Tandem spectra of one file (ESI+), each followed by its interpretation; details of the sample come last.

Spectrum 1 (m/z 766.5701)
tall (above 50% of base peak): 766.563, 625.518. medium (15-50%): 184.073. short (below 15%): 339.289.
Interpretation: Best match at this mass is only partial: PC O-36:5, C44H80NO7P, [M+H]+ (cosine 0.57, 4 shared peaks). No formula scored well. RT 392 s.

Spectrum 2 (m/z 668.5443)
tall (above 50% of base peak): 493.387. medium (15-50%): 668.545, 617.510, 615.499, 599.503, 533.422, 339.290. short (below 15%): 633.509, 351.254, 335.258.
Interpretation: Ion formula probably C39H74NO7+. RT 354 s.

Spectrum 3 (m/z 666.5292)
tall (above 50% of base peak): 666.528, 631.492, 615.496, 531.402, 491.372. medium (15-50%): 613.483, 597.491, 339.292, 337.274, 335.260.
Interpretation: Ion formula probably C39H72NO7+. RT 323 s.

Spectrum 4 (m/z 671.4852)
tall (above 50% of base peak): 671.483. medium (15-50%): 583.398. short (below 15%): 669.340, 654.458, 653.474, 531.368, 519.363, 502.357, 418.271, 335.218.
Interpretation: Ion formula probably C39H68NaO7+. RT 323 s.

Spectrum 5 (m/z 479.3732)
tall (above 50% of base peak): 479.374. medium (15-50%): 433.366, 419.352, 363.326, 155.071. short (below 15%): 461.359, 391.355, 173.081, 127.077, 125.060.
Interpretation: Ion formula probably C29H51O5+. This ion alone may not settle the call. RT 343 s.

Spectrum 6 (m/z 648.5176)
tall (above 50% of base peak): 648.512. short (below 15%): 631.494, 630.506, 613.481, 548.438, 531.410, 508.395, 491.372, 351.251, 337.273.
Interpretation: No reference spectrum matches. No formula scored well. Mass differences fit NH3 to 631.494, H2O + NH3 to 613.481. RT 323 s.

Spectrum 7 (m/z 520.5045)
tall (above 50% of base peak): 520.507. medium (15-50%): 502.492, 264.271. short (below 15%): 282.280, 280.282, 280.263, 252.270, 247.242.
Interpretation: Ion formula C34H66NO2+; adduct and structure open. This scan alone may not settle the call. RT 353 s.

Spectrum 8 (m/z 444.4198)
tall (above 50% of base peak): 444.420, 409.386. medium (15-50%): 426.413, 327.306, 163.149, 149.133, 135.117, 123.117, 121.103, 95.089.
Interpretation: Ion formula C30H54NO+; adduct and structure open. This scan alone may not settle the call. RT 365 s.

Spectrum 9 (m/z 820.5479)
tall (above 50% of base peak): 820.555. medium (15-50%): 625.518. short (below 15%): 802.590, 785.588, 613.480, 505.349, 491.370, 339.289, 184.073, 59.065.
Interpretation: Ion formula probably C46H79NO9P+. RT 329 s.

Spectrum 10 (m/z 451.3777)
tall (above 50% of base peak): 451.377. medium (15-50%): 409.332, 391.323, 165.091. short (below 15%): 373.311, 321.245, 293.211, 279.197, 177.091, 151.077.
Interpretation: Ion formula probably C28H51O4+. This scan alone may not settle the call. RT 332 s.

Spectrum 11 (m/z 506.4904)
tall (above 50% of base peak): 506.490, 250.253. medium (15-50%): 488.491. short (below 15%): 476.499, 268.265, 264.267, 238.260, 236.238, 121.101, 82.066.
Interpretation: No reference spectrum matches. Ranked ion formulas (unconfirmed): C33H64NO2+ (63% of fragment height). Under C33H64NO2+: peaks explained: 268.265 C17H34NO+, 250.253 C17H32N+, 236.238 C16H30N+, 121.101 C9H13+, 82.066 C5H8N+. RT 393 s.

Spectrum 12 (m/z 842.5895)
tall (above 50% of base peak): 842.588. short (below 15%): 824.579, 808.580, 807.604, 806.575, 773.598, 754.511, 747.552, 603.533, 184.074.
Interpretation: Main product ions: 824.579 C46H83NO9P+, 806.575 C46H81NO8P+, 747.552 C41H80O9P+, 603.533 C39H71O4+, 184.074 C5H15NO4P+. Tentatively the lipid PC 38:4;O2 (C46H84NO10P, [M+H]+). RT 316 s.

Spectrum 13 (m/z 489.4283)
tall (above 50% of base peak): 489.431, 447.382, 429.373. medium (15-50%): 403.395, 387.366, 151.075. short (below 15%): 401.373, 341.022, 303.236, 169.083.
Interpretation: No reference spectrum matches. Ranked ion formulas (unconfirmed): C32H57O3+ (56% of fragment height). Top candidate: [M+H]+ of C32H56O3. Mass differences fit C3H6 to 447.382. RT 370 s.

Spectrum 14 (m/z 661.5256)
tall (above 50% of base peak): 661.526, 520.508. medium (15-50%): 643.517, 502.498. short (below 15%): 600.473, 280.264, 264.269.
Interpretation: Fragment formulas: 643.517 C36H72N2O5P+, 520.508 C34H66NO2+, 502.498 C34H64NO+. Likely the lipid PE-Cer 34:1;O2 (C36H73N2O6P, [M+H]+). RT 355 s.

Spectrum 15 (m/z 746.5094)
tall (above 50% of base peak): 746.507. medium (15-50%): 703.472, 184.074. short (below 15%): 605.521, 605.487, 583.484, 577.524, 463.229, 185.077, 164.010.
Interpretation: Ion formula probably C41H74NNaO7P+. This scan alone may not settle the call. RT 401 s.

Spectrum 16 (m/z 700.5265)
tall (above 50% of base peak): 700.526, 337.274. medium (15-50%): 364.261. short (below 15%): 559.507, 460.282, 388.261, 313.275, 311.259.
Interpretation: Tentatively the lipid PE O-34:3 (C39H74NO7P, [M+H]+). RT 404 s.

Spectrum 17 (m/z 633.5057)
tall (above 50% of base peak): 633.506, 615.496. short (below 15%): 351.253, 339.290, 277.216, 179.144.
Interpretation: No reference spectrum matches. Ranked ion formulas (unconfirmed): C37H70NaO6+ (90% of fragment height). Top candidate: [M+Na]+ of C37H70O6. Mass differences fit H2O to 615.496. RT 358 s.

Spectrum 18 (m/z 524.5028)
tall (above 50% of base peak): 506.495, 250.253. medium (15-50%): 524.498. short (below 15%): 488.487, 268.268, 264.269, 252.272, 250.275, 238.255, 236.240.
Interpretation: Assigned ions: 506.495 C33H64NO2+, 488.487 C33H62NO+, 264.269 C18H34N+, 250.253 C17H32N+. Tentatively the lipid Cer 33:1;O2 (C33H65NO3, [M+H]+). RT 393 s.

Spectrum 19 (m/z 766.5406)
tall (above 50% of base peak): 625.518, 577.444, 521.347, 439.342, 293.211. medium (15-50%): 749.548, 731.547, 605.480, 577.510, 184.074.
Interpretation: Ion formula C43H77NO8P+; adduct and structure open. RT 324 s.

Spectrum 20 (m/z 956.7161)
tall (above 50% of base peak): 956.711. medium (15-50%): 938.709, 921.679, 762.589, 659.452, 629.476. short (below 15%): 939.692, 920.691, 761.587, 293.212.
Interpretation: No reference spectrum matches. No formula scored well. Mass differences fit NH3 to 939.692, H2O to 938.709. RT 397 s.

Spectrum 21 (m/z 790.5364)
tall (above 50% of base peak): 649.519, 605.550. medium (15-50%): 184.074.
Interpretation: Ion formula probably C45H77NO8P+. RT 382 s.

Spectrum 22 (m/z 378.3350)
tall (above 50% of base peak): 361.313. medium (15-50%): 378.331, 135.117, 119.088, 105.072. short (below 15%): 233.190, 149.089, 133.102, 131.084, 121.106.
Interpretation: Ion formula probably C24H44NO2+. This scan alone may not settle the call. RT 315 s.

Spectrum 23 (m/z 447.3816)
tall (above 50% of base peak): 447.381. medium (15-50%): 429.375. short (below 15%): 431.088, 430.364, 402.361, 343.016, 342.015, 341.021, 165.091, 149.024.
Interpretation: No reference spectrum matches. No formula scored well. Mass differences fit CH3NO to 402.361. RT 328 s.

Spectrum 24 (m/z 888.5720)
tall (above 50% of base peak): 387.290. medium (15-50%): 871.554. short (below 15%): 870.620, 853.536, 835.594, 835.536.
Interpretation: Ion C50H83NO10P+, likely [M+NH4]+ of C50H79O10P; structure open. RT 319 s.

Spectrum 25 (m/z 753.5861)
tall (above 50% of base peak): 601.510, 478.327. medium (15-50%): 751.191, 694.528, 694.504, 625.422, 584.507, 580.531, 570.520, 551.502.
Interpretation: Likely the lipid SM 36:1;O2 (C41H83N2O6P, [M+Na]+). This scan alone may not settle the call. RT 391 s.

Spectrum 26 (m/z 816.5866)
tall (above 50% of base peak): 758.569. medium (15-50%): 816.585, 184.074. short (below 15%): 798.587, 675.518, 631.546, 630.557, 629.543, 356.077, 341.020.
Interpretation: Ion formula C48H83NO7P+; adduct and structure open. This scan alone may not settle the call. Much of the strong signal is not assigned to this ion. RT 369 s.

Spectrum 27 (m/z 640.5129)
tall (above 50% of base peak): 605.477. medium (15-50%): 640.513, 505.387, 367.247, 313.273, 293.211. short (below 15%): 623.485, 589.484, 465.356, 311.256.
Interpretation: Fragment formulas: 605.477 C37H65O6+, 313.273 C19H37O3+, 293.211 C18H29O3+. Ion C37H70NO7+, likely [M+NH4]+ of C37H66O7; structure open. RT 313 s.

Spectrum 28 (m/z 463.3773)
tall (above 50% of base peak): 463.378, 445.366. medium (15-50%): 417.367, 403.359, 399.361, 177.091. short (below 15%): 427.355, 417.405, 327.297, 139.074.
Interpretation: Ion formula probably C29H51O4+. This ion alone may not settle the call. RT 380 s.

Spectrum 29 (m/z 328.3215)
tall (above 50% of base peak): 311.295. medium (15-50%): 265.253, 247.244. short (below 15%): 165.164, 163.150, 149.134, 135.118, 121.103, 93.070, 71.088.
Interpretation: Likely the lipid FA 18:1 ethyl ester (C20H38O2, [M+NH4]+). RT 317 s.

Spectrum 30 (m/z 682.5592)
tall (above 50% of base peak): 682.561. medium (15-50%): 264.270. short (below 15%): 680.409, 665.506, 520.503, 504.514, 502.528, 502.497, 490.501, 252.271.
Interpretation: Fragment formulas: 504.514 C34H66NO+, 502.497 C34H64NO+, 264.270 C18H34N+. Likely the lipid HexCer 34:1;O2 (C40H77NO8, [M+H-H2O]+). RT 370 s.

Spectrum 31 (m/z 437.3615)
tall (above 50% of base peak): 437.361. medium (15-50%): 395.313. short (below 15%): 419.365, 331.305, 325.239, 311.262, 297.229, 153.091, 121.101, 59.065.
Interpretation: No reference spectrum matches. No formula scored well. Fragments with one fitting formula: 121.101 C9H13+. RT 320 s.

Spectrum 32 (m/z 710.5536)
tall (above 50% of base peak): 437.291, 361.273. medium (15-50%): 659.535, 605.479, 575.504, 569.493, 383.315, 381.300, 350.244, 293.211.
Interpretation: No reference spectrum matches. Ranked ion formulas (unconfirmed): C39H77NNaO8+ (90% of fragment height). RT 378 s.

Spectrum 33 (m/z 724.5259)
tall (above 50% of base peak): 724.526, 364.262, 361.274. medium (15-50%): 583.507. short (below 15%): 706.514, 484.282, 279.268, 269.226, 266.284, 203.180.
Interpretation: Fragment formulas: 583.507 C39H67O3+, 364.262 C18H39NO4P+, 361.274 C23H37O3+. Tentatively the lipid PE O-36:5 (C41H74NO7P, [M+H]+). RT 398 s.

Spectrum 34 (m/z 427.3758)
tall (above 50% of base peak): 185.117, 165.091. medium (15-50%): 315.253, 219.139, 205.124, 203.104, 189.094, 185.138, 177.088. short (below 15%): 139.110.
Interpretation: Ion formula C26H51O4+; adduct and structure open. This scan alone may not settle the call. RT 337 s.

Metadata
Source given for the study: Homo sapiens/Rattus norvegicus
Method: QTOF positive mode
Title: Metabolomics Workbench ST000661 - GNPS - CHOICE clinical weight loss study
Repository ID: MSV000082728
